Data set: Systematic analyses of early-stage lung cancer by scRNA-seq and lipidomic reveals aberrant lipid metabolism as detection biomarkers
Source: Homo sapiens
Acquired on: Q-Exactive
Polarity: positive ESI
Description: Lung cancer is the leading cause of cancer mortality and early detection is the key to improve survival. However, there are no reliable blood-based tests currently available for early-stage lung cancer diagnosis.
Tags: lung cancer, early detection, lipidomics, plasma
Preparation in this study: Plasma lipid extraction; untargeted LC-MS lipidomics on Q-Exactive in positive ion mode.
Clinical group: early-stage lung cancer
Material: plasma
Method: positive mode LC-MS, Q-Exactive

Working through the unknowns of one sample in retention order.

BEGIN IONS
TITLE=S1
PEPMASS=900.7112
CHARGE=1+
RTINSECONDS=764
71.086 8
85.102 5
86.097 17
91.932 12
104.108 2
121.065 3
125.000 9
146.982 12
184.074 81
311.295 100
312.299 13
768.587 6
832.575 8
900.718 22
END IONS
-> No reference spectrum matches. No formula scored well. Small ions: 86.097 C5H12N+, 85.102 C6H13+, 71.086 C5H11+.

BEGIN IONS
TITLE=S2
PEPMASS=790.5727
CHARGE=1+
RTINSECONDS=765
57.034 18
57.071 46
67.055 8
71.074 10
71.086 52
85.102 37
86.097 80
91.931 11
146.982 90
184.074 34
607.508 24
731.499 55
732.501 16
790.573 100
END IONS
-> A weak lead: PC O-36:4, C44H82NO7P, [M+Na]+.
Peaks: 57.034 C3H5O+; 57.071 C4H9+; 67.055 C5H7+; 71.086 C5H11+; 85.102 C6H13+; 86.097 C5H12N+; 146.982 C2H5NaO4P+; 731.499 C41H73NaO7P+ (loss of C3H9N); 790.573 C44H82NNaO7P+ precursor

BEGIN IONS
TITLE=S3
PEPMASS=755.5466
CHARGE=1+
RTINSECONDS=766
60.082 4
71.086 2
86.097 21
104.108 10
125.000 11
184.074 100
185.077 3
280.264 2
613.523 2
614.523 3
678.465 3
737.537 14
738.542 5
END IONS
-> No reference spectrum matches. No formula scored well. Mass differences fit H2O to 737.537. Small ions: 104.108 C5H14NO+, 86.097 C5H12N+.

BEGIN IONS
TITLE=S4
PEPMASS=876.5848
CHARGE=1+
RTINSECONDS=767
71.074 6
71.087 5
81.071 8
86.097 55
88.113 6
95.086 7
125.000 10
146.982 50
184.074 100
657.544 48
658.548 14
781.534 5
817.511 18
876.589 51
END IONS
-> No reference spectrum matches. No formula scored well. Mass differences fit C3H9N to 817.511. Small ions: 95.086 C7H11+, 88.113 C5H14N+, 86.097 C5H12N+, 81.071 C6H9+, 71.087 C5H11+.

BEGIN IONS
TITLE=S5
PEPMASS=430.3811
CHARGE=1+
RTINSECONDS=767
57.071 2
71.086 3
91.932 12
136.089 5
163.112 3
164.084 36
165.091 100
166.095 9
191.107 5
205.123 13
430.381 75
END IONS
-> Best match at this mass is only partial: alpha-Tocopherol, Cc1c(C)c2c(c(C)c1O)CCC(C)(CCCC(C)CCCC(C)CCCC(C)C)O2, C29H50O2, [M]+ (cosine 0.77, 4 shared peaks). Tentative formulas, best first: C27H48N3O+, score 0.17.

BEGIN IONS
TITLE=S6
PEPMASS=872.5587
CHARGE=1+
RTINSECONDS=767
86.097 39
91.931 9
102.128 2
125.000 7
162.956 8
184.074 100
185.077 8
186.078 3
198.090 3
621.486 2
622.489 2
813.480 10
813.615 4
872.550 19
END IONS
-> Likely the lipid PC 40:6 (C48H84NO8P, [M+K]+). This ion alone may not settle the call.
Peaks: 86.097 C5H12N+; 162.956 C2H5KO4P+

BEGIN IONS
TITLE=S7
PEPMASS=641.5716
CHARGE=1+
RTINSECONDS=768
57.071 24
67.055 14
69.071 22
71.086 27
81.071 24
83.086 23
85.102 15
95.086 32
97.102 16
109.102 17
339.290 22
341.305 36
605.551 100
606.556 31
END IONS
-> Tentative composition C39H77O6+.
Peaks: 57.071 C4H9+; 67.055 C5H7+; 69.071 C5H9+; 71.086 C5H11+; 81.071 C6H9+; 83.086 C6H11+; 85.102 C6H13+; 95.086 C7H11+; 97.102 C7H13+; 109.102 C8H13+; 339.290 C21H39O3+; 341.305 C21H41O3+; 605.551 C39H73O4+ (loss of 2 H2O)

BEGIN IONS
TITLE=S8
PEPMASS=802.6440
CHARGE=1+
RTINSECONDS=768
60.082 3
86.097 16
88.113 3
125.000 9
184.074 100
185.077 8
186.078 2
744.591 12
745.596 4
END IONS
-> A weak lead: SM 39:3;O3, C44H85N2O7P, [M+NH4]+.
Peaks: 86.097 C5H12N+; 125.000 C2H6O4P+; 744.591 C42H83NO7P+ (loss of C2H6N2)

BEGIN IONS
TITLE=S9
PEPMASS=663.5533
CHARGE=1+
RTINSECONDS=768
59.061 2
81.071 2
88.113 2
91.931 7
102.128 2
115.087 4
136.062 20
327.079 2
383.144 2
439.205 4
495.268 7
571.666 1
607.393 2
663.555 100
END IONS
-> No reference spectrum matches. No formula scored well. Small ions: 115.087 C5H11N2O+, 102.128 C6H16N+, 88.113 C5H14N+, 81.071 C6H9+, 59.061 C2H7N2+.

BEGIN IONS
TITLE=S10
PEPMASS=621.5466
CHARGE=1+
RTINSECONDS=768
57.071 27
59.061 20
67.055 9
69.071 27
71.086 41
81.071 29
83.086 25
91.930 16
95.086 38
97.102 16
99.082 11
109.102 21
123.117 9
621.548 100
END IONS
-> Tentative composition C39H73O5+.
Peaks: 57.071 C4H9+; 67.055 C5H7+; 69.071 C5H9+; 71.086 C5H11+; 81.071 C6H9+; 83.086 C6H11+; 95.086 C7H11+; 97.102 C7H13+; 99.082 C6H11O+; 109.102 C8H13+; 123.117 C9H15+; 621.548 C39H73O5+ precursor

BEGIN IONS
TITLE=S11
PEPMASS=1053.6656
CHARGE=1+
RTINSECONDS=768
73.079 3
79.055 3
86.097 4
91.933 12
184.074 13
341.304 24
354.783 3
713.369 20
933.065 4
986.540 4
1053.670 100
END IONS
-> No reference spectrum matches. No formula scored well. Small ions: 86.097 C5H12N+, 79.055 C6H7+.

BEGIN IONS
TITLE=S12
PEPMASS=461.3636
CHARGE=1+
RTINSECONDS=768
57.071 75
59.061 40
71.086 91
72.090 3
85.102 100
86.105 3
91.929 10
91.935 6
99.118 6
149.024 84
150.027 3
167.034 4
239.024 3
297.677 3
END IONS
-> Tentatively CC(C)CCCCCCCCOC(=O)c1ccccc1C(=O)OCCCCCCCC(C)C or a related isomer (C29H48O4, [M+H]+).
Peaks: 57.071 C4H9+; 71.086 C5H11+; 85.102 C6H13+; 99.118 C7H15+; 149.024 C8H5O3+; 167.034 C8H7O4+
Ranked candidates for C29H48O4 [M+H]+: 11% CC(C)CCCCCCCCOC(=O)c1ccccc1C(=O)OCCCCCCCC(C)C; 8% 1-O-decyl 2-O-undecyl benzene-1,2-dicarboxylate, CCCCCCCCCCCOC(=O)c1ccccc1C(=O)OCCCCCCCCCC; 5% CC(C)CCCCCCCCCCOC(=O)c1ccccc1C(=O)OCCCCCC(C)C; 4% 1-O-decyl 2-O-(9-methyldecyl) benzene-1,2-dicarboxylate, CCCCCCCCCCOC(=O)c1ccccc1C(=O)OCCCCCCCCC(C)C; 3% 2-O-(8-methylnonyl) 1-O-undecyl benzene-1,2-dicarboxylate, CCCCCCCCCCCOC(=O)c1ccccc1C(=O)OCCCCCCCC(C)C; 69% not listed

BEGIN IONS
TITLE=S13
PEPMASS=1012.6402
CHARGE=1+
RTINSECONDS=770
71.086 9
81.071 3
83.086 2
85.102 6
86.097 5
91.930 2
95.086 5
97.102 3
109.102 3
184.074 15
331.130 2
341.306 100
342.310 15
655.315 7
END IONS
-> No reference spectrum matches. No formula scored well. Small ions: 95.086 C7H11+, 86.097 C5H12N+, 85.102 C6H13+, 71.086 C5H11+.

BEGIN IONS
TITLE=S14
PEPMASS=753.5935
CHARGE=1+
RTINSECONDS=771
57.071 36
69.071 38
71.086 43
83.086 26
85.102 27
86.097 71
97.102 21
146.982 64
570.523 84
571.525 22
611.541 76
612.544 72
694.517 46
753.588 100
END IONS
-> C41H83N2NaO6P+; most likely C41H83N2O6P as [M+Na]+. No structure assigned.
Peaks: 57.071 C4H9+; 69.071 C5H9+; 71.086 C5H11+; 83.086 C6H11+; 85.102 C6H13+; 86.097 C5H12N+; 97.102 C7H13+; 612.544 C35H76NNaO3P+; 694.517 C38H74NNaO6P+ (loss of C3H9N); 753.588 C41H83N2NaO6P+ precursor

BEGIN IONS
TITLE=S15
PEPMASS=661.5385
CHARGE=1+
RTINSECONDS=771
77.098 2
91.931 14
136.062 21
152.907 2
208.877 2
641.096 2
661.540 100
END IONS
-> Tentative composition C39H74NaO6+. A better scan would help confirm this.

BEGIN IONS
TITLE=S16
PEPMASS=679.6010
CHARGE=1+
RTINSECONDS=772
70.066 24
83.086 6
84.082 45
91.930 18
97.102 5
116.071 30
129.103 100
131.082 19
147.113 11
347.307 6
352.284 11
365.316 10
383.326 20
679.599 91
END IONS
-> Tentative composition C41H79N2O5+. A better scan would help confirm this.
Peaks: 70.066 C4H8N+; 83.086 C6H11+; 84.082 C5H10N+; 97.102 C7H13+; 116.071 C5H10NO2+; 129.103 C6H13N2O+; 131.082 C5H11N2O2+; 147.113 C6H15N2O2+; 347.307 C22H39N2O+; 352.284 C21H38NO3+; 365.316 C22H41N2O2+; 383.326 C22H43N2O3+; 679.599 C41H79N2O5+ precursor
Ranked candidates for C41H78N2O5 [M+H]+: 8% CCCCCCCCCC=CCCCCCCCC(=O)OC(CCCCCCCC)CCCCCCCC(=O)NC(CCCN)C(=O)O; 4% CCCCCCCCC=CCCCCCCCC(=O)OC(CCCCCCCCCCCCCCC)CC(=O)NC(CCCN)C(=O)O (in silico); 88% not listed

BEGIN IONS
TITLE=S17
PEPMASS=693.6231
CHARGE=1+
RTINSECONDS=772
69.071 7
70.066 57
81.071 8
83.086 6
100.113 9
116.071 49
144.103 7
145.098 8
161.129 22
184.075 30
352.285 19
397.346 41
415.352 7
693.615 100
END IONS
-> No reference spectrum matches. No formula scored well. Small ions: 116.071 C5H10NO2+, 100.113 C6H14N+, 83.086 C6H11+, 81.071 C6H9+, 70.066 C4H8N+, 69.071 C5H9+. Commonly read as 70.066 (proline immonium), though other structures fit.

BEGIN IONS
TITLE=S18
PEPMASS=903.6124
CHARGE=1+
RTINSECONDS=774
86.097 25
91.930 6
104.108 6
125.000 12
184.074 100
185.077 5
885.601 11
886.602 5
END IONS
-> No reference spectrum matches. No formula scored well. Mass differences fit H2O to 885.601. Small ions: 104.108 C5H14NO+, 86.097 C5H12N+.

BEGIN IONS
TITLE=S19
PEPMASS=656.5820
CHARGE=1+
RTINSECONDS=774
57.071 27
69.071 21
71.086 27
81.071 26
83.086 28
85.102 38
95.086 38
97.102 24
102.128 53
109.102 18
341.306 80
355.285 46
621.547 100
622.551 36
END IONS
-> Tentative composition C39H78NO6+.
Peaks: 57.071 C4H9+; 69.071 C5H9+; 71.086 C5H11+; 81.071 C6H9+; 83.086 C6H11+; 85.102 C6H13+; 95.086 C7H11+; 97.102 C7H13+; 109.102 C8H13+; 341.306 C21H41O3+; 355.285 C21H39O4+; 621.547 C39H73O5+ (loss of H2O + NH3)

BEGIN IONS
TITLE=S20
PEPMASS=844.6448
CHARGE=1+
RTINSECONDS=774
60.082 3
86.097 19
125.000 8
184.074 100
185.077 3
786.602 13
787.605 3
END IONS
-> Tentative composition C47H91NO9P+.
Peaks: 86.097 C5H12N+; 125.000 C2H6O4P+; 184.074 C5H15NO4P+; 786.602 C44H85NO8P+ (loss of C3H6O)

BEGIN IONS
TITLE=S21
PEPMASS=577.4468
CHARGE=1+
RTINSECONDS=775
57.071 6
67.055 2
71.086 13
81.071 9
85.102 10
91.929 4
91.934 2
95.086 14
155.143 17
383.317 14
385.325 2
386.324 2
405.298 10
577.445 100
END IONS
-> Tentative composition C33H62NaO6+.
Peaks: 57.071 C4H9+; 67.055 C5H7+; 71.086 C5H11+; 81.071 C6H9+; 85.102 C6H13+; 95.086 C7H11+; 155.143 C10H19O+; 405.298 C23H42NaO4+; 577.445 C33H62NaO6+ precursor

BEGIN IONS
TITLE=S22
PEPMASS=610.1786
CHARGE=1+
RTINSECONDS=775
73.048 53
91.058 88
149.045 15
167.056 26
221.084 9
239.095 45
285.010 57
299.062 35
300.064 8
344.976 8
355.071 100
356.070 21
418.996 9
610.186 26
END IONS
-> Likely siloxane background ion.

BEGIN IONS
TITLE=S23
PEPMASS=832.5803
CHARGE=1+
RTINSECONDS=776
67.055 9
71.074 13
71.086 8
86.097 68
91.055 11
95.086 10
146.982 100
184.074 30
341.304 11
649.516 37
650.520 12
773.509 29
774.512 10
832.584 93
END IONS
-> C46H84NNaO8P+; most likely C46H84NO8P as [M+Na]+. No structure assigned.
Peaks: 67.055 C5H7+; 71.086 C5H11+; 86.097 C5H12N+; 91.055 C7H7+; 95.086 C7H11+; 146.982 C2H5NaO4P+; 341.304 C21H41O3+; 773.509 C43H75NaO8P+ (loss of C3H9N); 832.584 C46H84NNaO8P+ precursor

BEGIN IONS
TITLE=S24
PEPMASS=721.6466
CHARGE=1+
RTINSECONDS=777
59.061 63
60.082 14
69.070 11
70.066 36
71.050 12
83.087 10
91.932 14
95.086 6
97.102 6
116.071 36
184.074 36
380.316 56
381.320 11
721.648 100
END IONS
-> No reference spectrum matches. No formula scored well. Small ions: 116.071 C5H10NO2+, 97.102 C7H13+, 95.086 C7H11+, 83.087 C6H11+, 70.066 C4H8N+, 69.070 C5H9+, 60.082 C3H10N+, 59.061 C2H7N2+. Commonly read as 70.066 (proline immonium), though other structures fit.

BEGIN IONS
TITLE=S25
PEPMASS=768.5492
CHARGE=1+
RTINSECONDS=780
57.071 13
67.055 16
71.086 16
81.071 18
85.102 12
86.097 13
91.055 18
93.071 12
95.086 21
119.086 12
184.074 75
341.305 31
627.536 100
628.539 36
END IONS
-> Tentative composition C43H79NO8P+.
Peaks: 57.071 C4H9+; 67.055 C5H7+; 71.086 C5H11+; 81.071 C6H9+; 85.102 C6H13+; 86.097 C5H12N+; 91.055 C7H7+; 93.071 C7H9+; 95.086 C7H11+; 119.086 C9H11+; 184.074 C5H15NO4P+; 341.305 C21H41O3+; 627.536 C41H71O4+

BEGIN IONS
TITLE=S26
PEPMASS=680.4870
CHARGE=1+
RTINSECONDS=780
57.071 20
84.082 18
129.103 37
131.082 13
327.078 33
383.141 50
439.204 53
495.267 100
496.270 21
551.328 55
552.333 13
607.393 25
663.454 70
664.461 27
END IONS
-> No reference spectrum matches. Tentative formulas, best first: C42H66NO6+, score 0.13. Small ions: 131.082 C5H11N2O2+, 84.082 C5H10N+, 57.071 C4H9+. Commonly read as 84.082 (lysine or pipecolate immonium), though other structures fit.

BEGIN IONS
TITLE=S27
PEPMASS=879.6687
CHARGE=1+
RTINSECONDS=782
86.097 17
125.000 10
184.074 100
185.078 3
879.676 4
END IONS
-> Tentative composition C51H93NO8P+.

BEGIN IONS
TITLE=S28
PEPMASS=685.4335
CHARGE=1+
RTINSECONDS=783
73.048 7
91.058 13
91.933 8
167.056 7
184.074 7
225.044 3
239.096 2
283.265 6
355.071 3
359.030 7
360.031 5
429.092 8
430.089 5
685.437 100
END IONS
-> Likely siloxane background ion.

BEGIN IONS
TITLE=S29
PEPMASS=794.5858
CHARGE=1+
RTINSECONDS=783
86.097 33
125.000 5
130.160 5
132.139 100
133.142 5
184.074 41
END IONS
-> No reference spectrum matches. No formula scored well. Small ions: 132.139 C7H18NO+, 86.097 C5H12N+.
